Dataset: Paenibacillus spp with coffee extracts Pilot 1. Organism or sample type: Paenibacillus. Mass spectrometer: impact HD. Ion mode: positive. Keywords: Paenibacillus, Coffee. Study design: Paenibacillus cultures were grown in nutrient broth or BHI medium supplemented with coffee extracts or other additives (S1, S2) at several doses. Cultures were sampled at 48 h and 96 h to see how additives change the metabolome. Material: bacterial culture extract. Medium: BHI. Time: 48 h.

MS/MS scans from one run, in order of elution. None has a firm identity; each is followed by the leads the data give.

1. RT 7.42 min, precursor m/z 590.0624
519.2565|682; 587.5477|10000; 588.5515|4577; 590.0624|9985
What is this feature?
Likely inorganic or metal-containing ion. (p = 0.80)

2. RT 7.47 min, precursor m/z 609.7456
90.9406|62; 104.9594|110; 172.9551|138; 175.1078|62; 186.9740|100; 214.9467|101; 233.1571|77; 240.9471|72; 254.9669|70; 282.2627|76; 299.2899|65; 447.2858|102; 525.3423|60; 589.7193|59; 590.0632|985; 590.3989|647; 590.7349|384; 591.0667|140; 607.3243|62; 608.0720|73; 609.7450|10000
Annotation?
Likely inorganic or metal-containing ion. This scan alone may not settle the call. (p = 0.78)

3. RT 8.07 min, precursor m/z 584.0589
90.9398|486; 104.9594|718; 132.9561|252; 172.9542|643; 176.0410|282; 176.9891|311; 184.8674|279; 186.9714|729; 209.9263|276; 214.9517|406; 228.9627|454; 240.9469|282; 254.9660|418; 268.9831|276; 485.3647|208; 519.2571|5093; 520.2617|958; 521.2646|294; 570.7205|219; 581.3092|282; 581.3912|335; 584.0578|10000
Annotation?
Likely inorganic or metal-containing ion. (p = 0.80)

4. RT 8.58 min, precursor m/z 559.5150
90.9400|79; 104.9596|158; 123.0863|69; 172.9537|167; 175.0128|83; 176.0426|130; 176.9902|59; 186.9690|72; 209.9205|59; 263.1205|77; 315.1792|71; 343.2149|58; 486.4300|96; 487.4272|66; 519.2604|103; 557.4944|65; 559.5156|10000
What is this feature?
Likely inorganic or metal-containing ion. This scan alone may not settle the call. (p = 0.76)

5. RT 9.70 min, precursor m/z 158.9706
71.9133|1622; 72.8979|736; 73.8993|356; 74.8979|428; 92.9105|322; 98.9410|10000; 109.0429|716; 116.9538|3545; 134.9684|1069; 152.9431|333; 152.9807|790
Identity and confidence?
Likely inorganic or metal-containing ion. (p = 0.80)

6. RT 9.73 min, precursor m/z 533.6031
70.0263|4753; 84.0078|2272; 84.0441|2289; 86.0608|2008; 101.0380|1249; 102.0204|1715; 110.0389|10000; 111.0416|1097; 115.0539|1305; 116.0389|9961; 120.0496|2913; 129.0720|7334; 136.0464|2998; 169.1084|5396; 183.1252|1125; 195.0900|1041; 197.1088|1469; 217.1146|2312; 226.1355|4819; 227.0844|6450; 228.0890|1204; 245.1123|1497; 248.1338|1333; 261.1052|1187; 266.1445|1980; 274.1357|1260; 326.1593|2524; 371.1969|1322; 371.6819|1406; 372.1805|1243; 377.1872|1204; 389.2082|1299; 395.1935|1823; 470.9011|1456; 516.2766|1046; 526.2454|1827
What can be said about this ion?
Fragments with one fitting formula: 169.1084 C7H13N4O+, 115.0539 C9H7+, 101.0380 C8H5+, 86.0608 C4H8NO+, 84.0441 C4H6NO+, 84.0078 C3H2NO2+. Commonly read as 84.0441 (glutamate or glutamine fragment), though other structures fit. No confident formula. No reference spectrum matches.

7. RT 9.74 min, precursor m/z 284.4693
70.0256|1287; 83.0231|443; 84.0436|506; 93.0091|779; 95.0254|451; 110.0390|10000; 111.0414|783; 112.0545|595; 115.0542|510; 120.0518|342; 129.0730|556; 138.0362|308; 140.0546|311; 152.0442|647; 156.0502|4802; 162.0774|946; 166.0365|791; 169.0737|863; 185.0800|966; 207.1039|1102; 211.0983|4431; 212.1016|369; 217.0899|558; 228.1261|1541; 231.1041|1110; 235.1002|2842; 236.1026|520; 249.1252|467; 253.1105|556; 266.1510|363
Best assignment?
No confident formula. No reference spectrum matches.

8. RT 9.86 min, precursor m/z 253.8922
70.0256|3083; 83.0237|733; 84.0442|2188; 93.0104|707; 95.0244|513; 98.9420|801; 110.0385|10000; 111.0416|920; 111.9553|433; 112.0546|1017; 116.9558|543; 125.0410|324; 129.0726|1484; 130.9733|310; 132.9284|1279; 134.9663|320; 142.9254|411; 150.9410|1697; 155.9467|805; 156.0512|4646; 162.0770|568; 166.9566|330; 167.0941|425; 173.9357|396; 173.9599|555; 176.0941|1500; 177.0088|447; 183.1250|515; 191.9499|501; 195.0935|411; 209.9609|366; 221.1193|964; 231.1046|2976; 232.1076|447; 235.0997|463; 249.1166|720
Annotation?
No confident formula. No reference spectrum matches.

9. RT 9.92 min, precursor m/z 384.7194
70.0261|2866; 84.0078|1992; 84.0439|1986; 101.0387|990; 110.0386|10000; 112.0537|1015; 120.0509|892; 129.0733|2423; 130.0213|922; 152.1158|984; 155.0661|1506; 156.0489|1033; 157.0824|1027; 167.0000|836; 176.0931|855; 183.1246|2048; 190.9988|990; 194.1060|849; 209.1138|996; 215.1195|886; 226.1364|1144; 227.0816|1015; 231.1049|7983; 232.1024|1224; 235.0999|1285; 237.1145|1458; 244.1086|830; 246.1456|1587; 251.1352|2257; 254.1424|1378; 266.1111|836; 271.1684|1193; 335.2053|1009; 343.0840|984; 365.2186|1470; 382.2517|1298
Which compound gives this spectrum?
Fragments with one fitting formula: 101.0387 C8H5+, 84.0439 C4H6NO+, 84.0078 C3H2NO2+. Commonly read as 84.0439 (glutamate or glutamine fragment), though other structures fit. No confident formula. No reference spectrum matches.
